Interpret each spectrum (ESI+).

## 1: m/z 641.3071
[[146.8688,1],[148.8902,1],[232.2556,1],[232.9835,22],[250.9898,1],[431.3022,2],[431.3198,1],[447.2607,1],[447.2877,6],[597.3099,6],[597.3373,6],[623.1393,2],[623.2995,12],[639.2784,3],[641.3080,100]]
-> Losses from the precursor: H2O to 623.2995. Ranked ion formulas (unconfirmed): C35H49N2O5S2+ 0.19. Retention 2.0 min.

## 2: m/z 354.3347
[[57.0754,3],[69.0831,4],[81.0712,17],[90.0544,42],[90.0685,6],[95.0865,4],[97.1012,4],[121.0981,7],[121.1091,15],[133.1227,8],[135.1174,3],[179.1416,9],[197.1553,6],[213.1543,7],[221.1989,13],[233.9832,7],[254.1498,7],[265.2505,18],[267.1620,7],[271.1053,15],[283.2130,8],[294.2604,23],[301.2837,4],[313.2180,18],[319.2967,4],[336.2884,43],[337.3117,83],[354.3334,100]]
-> Ion formula probably C22H44NO2+. Retention 1.6 min.

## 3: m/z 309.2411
[[55.0551,4] (C4H7+),[67.0603,5],[79.0611,4],[91.0564,9],[93.0738,7],[95.0887,11],[99.0826,6],[107.0864,9] (C8H11+),[113.0945,5],[121.1031,5],[131.0871,7],[133.0987,5],[135.1177,4] (C10H15+ (loss of C9H18O3)),[147.1161,5] (C11H15+ (loss of C8H18O3)),[151.1125,7] (C10H15O+ (loss of C9H18O2)),[161.1320,7] (C12H17+ (loss of C7H16O3)),[163.1509,4],[165.1289,15],[179.1413,17],[179.1596,10],[203.1401,4],[217.1913,8],[259.2213,9],[267.1782,9],[277.2184,100] (C18H29O2+ (loss of CH4O)),[291.2263,5],[292.1973,10],[309.2408,93] (C19H33O3+ precursor)]
-> Ion C19H33O3+, likely [M+H]+ of C19H32O3; structure open. Confidence 0.80. Retention 1.8 min.

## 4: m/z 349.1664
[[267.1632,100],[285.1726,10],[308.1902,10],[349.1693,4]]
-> Ranked ion formulas (unconfirmed): C18H26N2O3P+ 0.09. Retention 1.6 min.

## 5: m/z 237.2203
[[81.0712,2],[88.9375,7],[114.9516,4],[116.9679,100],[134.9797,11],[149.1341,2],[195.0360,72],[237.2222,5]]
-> Ion formula probably C16H29O+. This ion alone may not settle the call. Much of the strong signal is not assigned to this ion. Retention 2.2 min.

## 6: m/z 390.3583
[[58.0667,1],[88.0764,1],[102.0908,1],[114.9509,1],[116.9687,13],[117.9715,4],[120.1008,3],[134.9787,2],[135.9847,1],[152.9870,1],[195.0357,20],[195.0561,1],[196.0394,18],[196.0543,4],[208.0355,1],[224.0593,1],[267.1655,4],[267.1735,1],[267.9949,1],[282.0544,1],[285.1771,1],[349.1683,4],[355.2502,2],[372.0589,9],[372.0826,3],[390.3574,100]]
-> Ion formula C22H48NO4+; adduct and structure open. A better scan would help confirm this. Retention 1.6 min.

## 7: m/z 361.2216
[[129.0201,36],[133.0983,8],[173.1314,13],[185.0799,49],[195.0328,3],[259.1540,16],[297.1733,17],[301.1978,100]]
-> Ion formula probably C18H33O7+. Retention 1.6 min.

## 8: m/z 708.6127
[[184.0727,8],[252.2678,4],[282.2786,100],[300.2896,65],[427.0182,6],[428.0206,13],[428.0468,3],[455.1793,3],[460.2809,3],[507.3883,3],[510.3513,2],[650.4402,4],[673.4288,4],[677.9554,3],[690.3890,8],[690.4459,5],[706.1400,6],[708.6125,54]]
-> Ranked ion formulas (unconfirmed): C43H82NO6+ 0.30. Retention 2.0 min.

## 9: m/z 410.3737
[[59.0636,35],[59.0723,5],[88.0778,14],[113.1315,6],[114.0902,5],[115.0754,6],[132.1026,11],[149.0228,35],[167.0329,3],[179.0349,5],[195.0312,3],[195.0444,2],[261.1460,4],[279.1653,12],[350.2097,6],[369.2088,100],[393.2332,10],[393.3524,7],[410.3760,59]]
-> Small ions: 132.1026 C6H14NO2+, 113.1315 C8H17+. Retention 2.2 min.

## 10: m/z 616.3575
[[86.0991,1],[146.9805,1],[301.0441,1],[379.2826,1],[411.3020,1],[415.2220,1],[417.2981,1],[433.2916,25] (C24H42NaO5+ (loss of C5H14NO4P)),[441.2453,2],[457.1946,1],[457.2167,1],[475.2171,2],[475.3004,2],[475.3442,1],[498.1549,2],[518.2526,1],[555.1718,3],[556.2103,1],[556.2885,3],[557.1599,8],[557.2848,29] (C26H47NaO9P+ (loss of C3H9N)),[557.3229,1],[558.2941,1],[573.2331,1],[573.2601,2],[573.3124,2],[598.3632,1],[616.3593,100] (C29H56NNaO9P+ precursor)]
-> A weak lead: PC 21:1;O, C29H56NO9P, [M+Na]+. Confidence 0.53. Retention 1.9 min.

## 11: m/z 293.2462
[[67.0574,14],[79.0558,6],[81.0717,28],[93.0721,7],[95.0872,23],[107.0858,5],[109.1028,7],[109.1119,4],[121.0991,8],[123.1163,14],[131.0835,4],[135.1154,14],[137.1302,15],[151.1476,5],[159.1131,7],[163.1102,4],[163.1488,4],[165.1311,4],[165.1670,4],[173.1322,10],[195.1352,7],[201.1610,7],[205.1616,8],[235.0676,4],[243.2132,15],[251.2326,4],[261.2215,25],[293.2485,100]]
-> Losses from the precursor: CH4O to 261.2215. Small ions: 163.1488 C12H19+, 107.0858 C8H11+. Retention 1.8 min.

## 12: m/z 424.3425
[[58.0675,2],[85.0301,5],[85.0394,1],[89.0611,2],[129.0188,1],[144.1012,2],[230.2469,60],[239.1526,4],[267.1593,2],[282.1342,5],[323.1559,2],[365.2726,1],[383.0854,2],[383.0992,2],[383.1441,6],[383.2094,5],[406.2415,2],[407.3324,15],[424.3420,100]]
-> Ranked ion formulas (unconfirmed): C25H46NO4+ 0.22. Retention 1.5 min.

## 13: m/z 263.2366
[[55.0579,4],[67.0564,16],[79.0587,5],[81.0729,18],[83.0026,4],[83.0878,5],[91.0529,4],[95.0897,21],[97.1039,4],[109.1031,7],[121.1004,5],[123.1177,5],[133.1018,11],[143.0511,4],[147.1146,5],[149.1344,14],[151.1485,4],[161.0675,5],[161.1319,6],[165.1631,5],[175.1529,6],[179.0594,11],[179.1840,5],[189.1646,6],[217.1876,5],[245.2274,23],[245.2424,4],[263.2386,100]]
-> Ion formula probably C18H31O+. This ion alone may not settle the call. Retention 2.2 min.

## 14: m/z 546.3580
[[89.0622,5],[121.0643,3] (C8H9O+),[125.0034,2],[133.0853,7],[163.1117,2],[165.0894,4],[177.1128,5],[184.0724,70] (C5H15NO4P+),[209.1184,4] (C12H17O3+),[247.2019,5],[247.2231,2],[291.2375,11],[297.1696,2],[315.1783,2],[317.1793,11],[317.2447,1],[318.1845,12] (C15H29NO4P+),[335.2680,1],[361.2738,2],[403.2297,9],[505.3005,3],[528.3481,5] (C28H51NO6P+ (loss of H2O)),[529.3743,46],[544.5831,2],[546.3567,100] (C28H53NO7P+ precursor)]
-> Ion C28H53NO7P+, likely [M+H]+ of C28H52NO7P; structure open. Confidence 0.84. Retention 1.5 min.

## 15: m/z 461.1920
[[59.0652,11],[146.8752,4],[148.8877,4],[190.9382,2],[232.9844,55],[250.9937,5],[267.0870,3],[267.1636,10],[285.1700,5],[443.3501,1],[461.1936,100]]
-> No annotation. Retention 1.6 min.

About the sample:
Organism: Rattus norvegicus
Method: QTOF positive mode
Material: mammary gland fat pad
Dataset: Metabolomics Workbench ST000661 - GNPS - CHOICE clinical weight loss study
